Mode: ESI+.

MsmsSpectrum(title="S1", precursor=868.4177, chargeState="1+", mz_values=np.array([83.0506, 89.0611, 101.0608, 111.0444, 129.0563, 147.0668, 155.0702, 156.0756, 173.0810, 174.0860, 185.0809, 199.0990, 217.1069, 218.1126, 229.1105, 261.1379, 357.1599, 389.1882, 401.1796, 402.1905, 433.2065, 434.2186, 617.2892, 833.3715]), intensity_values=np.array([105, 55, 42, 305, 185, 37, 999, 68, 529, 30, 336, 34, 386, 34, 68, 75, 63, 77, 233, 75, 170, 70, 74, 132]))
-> Best ion formula, uncertain: C39H66NO20+. RT = 308 s.
Peak formulas, by exact mass: 434.2186 C23H32NO7+; 389.1882 C29H25O+; 217.1069 C10H17O5+; 185.0809 C9H13O4+; 173.0810 C8H13O4+; 129.0563 C6H9O3+; 111.0444 C6H7O2+; 101.0608 C5H9O2+; 89.0611 C4H9O2+; 83.0506 C5H7O+

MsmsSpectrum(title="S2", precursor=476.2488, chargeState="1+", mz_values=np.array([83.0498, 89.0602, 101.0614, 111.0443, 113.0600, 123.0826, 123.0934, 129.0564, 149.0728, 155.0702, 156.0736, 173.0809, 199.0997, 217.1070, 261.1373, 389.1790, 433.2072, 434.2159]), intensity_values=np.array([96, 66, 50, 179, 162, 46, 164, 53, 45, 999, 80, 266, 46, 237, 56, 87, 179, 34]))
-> Best ion formula, uncertain: C22H38NO10+. Another ion of the same compound would help confirm this. RT = 309 s.
Peak formulas, by exact mass: 433.2072 C20H33O10+ (loss of C2H5N); 389.1790 C18H29O9+ (loss of C4H9NO); 217.1070 C10H17O5+; 173.0809 C8H13O4+; 129.0564 C6H9O3+; 113.0600 C6H9O2+; 111.0443 C6H7O2+; 101.0614 C5H9O2+; 89.0602 C4H9O2+; 83.0498 C5H7O+

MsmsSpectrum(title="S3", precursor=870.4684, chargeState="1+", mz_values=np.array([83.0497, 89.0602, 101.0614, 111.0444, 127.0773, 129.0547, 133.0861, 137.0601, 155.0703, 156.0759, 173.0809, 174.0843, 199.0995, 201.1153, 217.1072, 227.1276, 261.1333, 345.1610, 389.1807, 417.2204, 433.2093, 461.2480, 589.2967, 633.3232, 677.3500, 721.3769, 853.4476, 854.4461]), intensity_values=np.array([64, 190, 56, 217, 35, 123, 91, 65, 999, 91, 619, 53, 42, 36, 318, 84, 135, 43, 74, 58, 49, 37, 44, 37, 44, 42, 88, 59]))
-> Low-mass fragments fit 101.0614 C5H9O2+, 89.0602 C4H9O2+. Often a marker: 89.0602 (polyethylene glycol unit); isomers are possible. RT = 319 s

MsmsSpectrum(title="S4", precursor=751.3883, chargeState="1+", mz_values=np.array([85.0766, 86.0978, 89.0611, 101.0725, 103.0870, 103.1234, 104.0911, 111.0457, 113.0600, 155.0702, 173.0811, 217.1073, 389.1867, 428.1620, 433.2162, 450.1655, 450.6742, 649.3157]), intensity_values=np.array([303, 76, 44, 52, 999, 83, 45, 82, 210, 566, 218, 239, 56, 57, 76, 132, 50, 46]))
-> Best ion formula, uncertain: C34H59N2O16+. Another ion of the same compound would help confirm this. RT = 309 s.
Peak formulas, by exact mass: 450.1655 C18H28NO12+; 389.1867 C24H25N2O3+; 217.1073 C10H17O5+; 173.0811 C8H13O4+; 113.0600 C6H9O2+; 111.0457 C6H7O2+; 103.1234 C5H15N2+; 103.0870 C4H11N2O+; 101.0725 C4H9N2O+; 89.0611 C4H9O2+; 86.0978 C5H12N+; 85.0766 C4H9N2+

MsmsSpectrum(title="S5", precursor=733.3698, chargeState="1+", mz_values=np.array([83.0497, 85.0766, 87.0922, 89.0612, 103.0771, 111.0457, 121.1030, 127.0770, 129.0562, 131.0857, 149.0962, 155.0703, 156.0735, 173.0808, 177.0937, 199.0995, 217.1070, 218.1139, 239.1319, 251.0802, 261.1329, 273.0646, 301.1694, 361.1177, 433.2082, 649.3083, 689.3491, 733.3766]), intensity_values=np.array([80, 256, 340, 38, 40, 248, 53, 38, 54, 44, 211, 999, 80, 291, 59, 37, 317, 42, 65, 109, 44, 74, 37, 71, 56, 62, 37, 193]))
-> Low-mass fragments fit 121.1030 C9H13+, 111.0457 C6H7O2+, 87.0922 C4H11N2+, 85.0766 C4H9N2+. RT = 316 s

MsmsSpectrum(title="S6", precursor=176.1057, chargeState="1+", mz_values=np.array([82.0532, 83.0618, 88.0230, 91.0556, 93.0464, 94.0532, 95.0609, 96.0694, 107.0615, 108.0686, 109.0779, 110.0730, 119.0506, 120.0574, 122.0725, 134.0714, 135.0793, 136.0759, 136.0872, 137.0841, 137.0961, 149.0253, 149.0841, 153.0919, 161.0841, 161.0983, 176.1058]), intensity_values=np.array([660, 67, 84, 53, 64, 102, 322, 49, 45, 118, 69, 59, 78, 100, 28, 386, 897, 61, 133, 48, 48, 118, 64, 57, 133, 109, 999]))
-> Low-mass fragments fit 109.0779 C6H9N2+, 83.0618 C4H7N2+. RT = 319 s

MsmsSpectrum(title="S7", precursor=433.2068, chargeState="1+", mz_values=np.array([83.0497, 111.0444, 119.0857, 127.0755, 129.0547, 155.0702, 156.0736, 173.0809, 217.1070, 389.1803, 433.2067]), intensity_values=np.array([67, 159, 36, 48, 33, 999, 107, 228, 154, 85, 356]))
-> Tentatively 1,4,7,14,17,20-hexaoxacyclohexacosane-8,13,21,26-tetrone, O=C1CCCCC(=O)OCCOCCOC(=O)CCCCC(=O)OCCOCCO1 (C20H32O10, [M+H]+). Class: Carboxylic acids and derivatives. RT = 320 s.
Peak formulas, by exact mass: 433.2067 precursor; 389.1803 C18H29O9+ (loss of C2H4O); 217.1070 C10H17O5+; 173.0809 C8H13O4+; 127.0755 C7H11O2+; 111.0444 C6H7O2+; 83.0497 C5H7O+
Chance of each structure for C20H32O10 [M+H]+: 1,4,7,14,17,20-hexaoxacyclohexacosane-8,13,21,26-tetrone, O=C1CCCCC(=O)OCCOCCOC(=O)CCCCC(=O)OCCOCCO1 67%; not listed 33%

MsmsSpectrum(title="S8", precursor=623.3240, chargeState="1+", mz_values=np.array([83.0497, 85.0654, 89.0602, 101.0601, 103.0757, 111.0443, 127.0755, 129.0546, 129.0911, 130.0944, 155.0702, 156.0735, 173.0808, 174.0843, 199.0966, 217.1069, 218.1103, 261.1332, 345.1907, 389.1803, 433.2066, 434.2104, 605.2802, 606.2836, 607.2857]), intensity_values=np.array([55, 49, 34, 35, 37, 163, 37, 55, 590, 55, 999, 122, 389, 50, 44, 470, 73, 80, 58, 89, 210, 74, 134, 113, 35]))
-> Best ion formula, uncertain: C29H51O14+. Another ion of the same compound would help confirm this. RT = 306 s.
Peak formulas, by exact mass: 433.2066 C20H33O10+ (loss of C9H18O4); 389.1803 C18H29O9+; 345.1907 C17H29O7+; 261.1332 C12H21O6+; 217.1069 C10H17O5+; 199.0966 C10H15O4+; 173.0808 C8H13O4+; 129.0911 C7H13O2+; 129.0546 C6H9O3+; 111.0443 C6H7O2+; 85.0654 C5H9O+; 83.0497 C5H7O+

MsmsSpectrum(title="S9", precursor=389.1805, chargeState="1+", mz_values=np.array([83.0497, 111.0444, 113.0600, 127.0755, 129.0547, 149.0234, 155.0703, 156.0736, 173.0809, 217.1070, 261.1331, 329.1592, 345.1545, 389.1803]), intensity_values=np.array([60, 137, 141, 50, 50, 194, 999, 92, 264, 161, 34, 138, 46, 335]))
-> Tentatively 1,4,7,14,17-pentaoxacyclotricosane-8,13,18,23-tetrone, O=C1CCCCC(=O)OCCOC(=O)CCCCC(=O)OCCOCCO1 (C18H28O9, [M+H]+). RT = 307 s.
Peak formulas, by exact mass: 389.1803 precursor; 345.1545 C16H25O8+ (loss of C2H4O); 329.1592 C16H25O7+ (loss of C2H4O2); 217.1070 C10H17O5+ (loss of C8H12O4); 173.0809 C8H13O4+; 149.0234 C8H5O3+; 129.0547 C6H9O3+; 127.0755 C7H11O2+; 113.0600 C6H9O2+; 111.0444 C6H7O2+; 83.0497 C5H7O+
Chance of each structure for C18H28O9 [M+H]+: 1,4,7,14,17-pentaoxacyclotricosane-8,13,18,23-tetrone, O=C1CCCCC(=O)OCCOC(=O)CCCCC(=O)OCCOCCO1 65%; not listed 35%

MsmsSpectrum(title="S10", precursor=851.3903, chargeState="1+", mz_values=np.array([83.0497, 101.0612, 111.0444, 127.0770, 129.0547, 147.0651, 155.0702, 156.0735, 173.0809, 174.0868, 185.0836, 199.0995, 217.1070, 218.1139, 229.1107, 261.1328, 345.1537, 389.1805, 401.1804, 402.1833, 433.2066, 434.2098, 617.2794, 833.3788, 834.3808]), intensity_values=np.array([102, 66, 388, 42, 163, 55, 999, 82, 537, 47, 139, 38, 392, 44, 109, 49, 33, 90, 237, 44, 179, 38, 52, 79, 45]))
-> Best ion formula, uncertain: C39H63O20+. RT = 304 s.
Peak formulas, by exact mass: 833.3788 C39H61O19+ (loss of H2O); 617.2794 C29H45O14+; 389.1805 C18H29O9+; 261.1328 C12H21O6+; 217.1070 C10H17O5+; 173.0809 C8H13O4+; 147.0651 C6H11O4+; 129.0547 C6H9O3+; 127.0770 C7H11O2+; 111.0444 C6H7O2+; 101.0612 C5H9O2+; 83.0497 C5H7O+

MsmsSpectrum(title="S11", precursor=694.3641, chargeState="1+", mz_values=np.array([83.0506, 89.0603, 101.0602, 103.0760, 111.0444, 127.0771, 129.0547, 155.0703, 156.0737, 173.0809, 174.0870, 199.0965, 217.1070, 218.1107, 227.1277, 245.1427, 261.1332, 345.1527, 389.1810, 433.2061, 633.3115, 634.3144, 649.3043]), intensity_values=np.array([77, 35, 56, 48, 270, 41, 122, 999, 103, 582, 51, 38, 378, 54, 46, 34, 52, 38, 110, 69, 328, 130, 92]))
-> Best ion formula, uncertain: C32H56NO15+. RT = 318 s.
Peak formulas, by exact mass: 649.3043 C30H49O15+ (loss of C2H7N); 633.3115 C30H49O14+ (loss of C2H7NO); 433.2061 C20H33O10+; 389.1810 C18H29O9+; 261.1332 C12H21O6+; 227.1277 C12H19O4+; 217.1070 C10H17O5+; 173.0809 C8H13O4+; 129.0547 C6H9O3+; 127.0771 C7H11O2+; 111.0444 C6H7O2+; 103.0760 C5H11O2+; 101.0602 C5H9O2+; 83.0506 C5H7O+

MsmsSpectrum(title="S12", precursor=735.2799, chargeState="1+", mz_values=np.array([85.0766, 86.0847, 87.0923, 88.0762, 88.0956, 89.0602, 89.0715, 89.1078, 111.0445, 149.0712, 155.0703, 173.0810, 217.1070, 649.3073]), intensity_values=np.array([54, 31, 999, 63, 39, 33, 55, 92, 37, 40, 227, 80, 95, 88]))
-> Low-mass fragments fit 89.1078 C4H13N2+, 89.0715 C3H9N2O+, 88.0762 C4H10NO+, 87.0923 C4H11N2+, 85.0766 C4H9N2+. RT = 306 s

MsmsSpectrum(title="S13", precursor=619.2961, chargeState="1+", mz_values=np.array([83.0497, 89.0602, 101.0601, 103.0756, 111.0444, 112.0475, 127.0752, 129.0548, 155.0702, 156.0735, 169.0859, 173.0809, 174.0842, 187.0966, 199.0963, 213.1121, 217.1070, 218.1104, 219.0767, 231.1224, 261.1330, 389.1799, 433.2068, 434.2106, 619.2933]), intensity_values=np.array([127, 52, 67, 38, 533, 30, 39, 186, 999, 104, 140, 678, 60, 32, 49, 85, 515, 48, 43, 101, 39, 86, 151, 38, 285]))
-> Best ion formula, uncertain: C29H47O14+. Another ion of the same compound would help confirm this. RT = 313 s.
Peak formulas, by exact mass: 619.2933 precursor; 433.2068 C20H33O10+ (loss of C9H14O4); 389.1799 C18H29O9+; 231.1224 C11H19O5+; 217.1070 C10H17O5+; 213.1121 C11H17O4+; 199.0963 C10H15O4+; 173.0809 C8H13O4+; 169.0859 C9H13O3+; 129.0548 C6H9O3+; 111.0444 C6H7O2+; 101.0601 C5H9O2+; 89.0602 C4H9O2+; 83.0497 C5H7O+

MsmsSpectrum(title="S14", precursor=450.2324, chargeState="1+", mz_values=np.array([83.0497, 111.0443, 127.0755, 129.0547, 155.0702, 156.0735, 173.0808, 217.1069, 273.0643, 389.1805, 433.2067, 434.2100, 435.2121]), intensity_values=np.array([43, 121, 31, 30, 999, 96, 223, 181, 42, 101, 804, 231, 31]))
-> Likely 1,4,7,14,17,20-hexaoxacyclohexacosane-8,13,21,26-tetrone, O=C1CCCCC(=O)OCCOCCOC(=O)CCCCC(=O)OCCOCCO1 (C20H32O10, [M+NH4]+). RT = 308 s.
Peak formulas, by exact mass: 433.2067 C20H33O10+ (loss of NH3); 389.1805 C18H29O9+ (loss of C2H7NO); 217.1069 C10H17O5+; 173.0808 C8H13O4+; 111.0443 C6H7O2+; 83.0497 C5H7O+
Chance of each structure for C20H32O10 [M+NH4]+: 1,4,7,14,17,20-hexaoxacyclohexacosane-8,13,21,26-tetrone, O=C1CCCCC(=O)OCCOCCOC(=O)CCCCC(=O)OCCOCCO1 74%; not listed 26%

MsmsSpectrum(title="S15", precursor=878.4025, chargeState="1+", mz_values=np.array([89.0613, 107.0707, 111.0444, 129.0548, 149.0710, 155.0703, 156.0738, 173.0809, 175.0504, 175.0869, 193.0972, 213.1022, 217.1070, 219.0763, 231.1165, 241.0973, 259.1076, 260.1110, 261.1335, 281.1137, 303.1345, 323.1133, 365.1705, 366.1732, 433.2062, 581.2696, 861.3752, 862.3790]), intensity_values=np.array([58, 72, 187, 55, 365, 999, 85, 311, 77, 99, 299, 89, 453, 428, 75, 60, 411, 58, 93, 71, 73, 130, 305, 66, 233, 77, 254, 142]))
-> Best ion formula, uncertain: C41H60N5O16+. RT = 314 s.
Peak formulas, by exact mass: 862.3790 C40H56N5O16+ (loss of CH4); 861.3752 C41H57N4O16+ (loss of NH3); 303.1345 C16H19N2O4+; 281.1137 C13H17N2O5+; 259.1076 C14H15N2O3+; 241.0973 C14H13N2O2+; 231.1165 C18H15+; 219.0763 C11H11N2O3+; 213.1022 C13H13N2O+; 193.0972 C10H13N2O2+; 175.0504 C9H7N2O2+; 173.0809 C8H13O4+; 149.0710 C8H9N2O+; 129.0548 C6H9O3+; 111.0444 C6H7O2+; 107.0707 C4H11O3+; 89.0613 C4H9O2+

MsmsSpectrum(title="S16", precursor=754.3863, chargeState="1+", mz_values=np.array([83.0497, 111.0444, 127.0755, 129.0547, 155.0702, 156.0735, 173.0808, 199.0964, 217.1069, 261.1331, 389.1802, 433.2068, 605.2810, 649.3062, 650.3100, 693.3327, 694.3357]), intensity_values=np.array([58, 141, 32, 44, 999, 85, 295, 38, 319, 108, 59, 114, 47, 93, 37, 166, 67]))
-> Ion C34H60NO17+, likely [M+NH4]+ of C34H56O17; structure open. RT = 310 s.
Peak formulas, by exact mass: 693.3327 C32H53O16+ (loss of C2H7NO); 649.3062 C30H49O15+ (loss of C4H11NO2); 605.2810 C28H45O14+ (loss of C6H15NO3); 433.2068 C20H33O10+; 261.1331 C12H21O6+; 217.1069 C10H17O5+; 173.0808 C8H13O4+; 129.0547 C6H9O3+; 111.0444 C6H7O2+; 83.0497 C5H7O+

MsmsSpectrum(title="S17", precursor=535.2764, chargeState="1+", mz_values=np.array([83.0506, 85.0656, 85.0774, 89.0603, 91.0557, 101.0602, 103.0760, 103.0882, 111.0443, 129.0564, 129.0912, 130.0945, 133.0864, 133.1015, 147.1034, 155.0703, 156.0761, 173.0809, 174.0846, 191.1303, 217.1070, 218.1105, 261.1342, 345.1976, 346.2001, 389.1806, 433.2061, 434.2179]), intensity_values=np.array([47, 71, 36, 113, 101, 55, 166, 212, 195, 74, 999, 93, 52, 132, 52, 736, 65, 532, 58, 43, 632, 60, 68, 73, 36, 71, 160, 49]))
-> Low-mass fragments fit 103.0882 C4H11N2O+, 89.0603 C4H9O2+. RT = 305 s

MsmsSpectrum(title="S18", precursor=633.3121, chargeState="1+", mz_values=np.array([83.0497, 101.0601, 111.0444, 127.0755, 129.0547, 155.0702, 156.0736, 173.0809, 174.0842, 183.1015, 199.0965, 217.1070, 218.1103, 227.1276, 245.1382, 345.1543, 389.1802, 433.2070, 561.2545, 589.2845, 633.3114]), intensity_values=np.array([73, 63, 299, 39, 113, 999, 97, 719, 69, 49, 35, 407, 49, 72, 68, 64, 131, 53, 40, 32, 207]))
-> Best ion formula, uncertain: C30H49O14+. RT = 320 s.
Peak formulas, by exact mass: 633.3114 precursor; 433.2070 C20H33O10+; 389.1802 C18H29O9+; 345.1543 C16H25O8+; 245.1382 C12H21O5+; 227.1276 C12H19O4+; 217.1070 C10H17O5+; 183.1015 C10H15O3+; 173.0809 C8H13O4+; 129.0547 C6H9O3+; 111.0444 C6H7O2+; 101.0601 C5H9O2+; 83.0497 C5H7O+

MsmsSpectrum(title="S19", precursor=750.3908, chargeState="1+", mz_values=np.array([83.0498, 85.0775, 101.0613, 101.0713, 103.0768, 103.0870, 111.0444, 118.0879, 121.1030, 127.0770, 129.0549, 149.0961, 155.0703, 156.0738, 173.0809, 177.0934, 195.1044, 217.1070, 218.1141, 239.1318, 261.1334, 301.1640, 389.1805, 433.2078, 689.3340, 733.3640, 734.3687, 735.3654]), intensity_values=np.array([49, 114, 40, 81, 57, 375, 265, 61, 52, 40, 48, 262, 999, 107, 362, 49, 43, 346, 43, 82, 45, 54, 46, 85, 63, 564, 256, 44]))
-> Neutral losses: NH3 to 733.3640. Low-mass fragments fit 121.1030 C9H13+, 118.0879 C5H12NO2+, 103.0870 C4H11N2O+, 101.0713 C4H9N2O+, 85.0775 C4H9N2+. Ranked ion formulas (unconfirmed): C36H56N5O12+ (score 0.23, explains 100%); C48H52N3O5+ (score 0.14, explains 96%); C41H56N3O10+ (score 0.10, explains 96%). RT = 317 s

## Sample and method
Sample origin: Homo sapiens
Mass spectrometer: Q Exactive
Study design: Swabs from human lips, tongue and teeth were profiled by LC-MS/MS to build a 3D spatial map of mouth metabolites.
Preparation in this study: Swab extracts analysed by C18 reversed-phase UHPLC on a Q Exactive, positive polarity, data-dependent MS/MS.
Material: mouth swab
Method: C18 RP-UHPLC, Q Exactive, positive mode
Title: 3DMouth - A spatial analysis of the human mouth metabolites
